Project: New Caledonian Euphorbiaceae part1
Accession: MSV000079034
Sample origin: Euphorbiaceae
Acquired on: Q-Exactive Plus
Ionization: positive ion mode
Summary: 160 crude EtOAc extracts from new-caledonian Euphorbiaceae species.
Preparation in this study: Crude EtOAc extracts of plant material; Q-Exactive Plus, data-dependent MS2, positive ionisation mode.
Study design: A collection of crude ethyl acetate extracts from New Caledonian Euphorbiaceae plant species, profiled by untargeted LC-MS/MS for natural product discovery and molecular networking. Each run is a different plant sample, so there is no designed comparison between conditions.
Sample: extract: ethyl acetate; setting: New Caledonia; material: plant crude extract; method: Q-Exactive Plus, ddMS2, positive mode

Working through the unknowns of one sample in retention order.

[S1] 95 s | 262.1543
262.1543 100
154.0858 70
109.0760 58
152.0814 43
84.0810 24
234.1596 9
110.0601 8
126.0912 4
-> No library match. Formula: undetermined. Fragments with one fitting formula: 152.0814 C7H10N3O+, 110.0601 C6H8NO+, 109.0760 C6H9N2+, 84.0810 C5H10N+.

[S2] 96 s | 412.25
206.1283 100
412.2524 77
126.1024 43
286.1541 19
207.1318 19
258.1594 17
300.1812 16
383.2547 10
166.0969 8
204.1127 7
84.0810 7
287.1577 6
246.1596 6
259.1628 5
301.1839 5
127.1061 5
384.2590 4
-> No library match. Formula: undetermined. Fragments with one fitting formula: 166.0969 C8H12N3O+, 84.0810 C5H10N+.

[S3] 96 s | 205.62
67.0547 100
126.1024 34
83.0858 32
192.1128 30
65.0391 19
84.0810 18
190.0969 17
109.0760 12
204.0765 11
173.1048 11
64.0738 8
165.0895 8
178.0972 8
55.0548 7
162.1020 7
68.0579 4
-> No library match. Formula: undetermined.
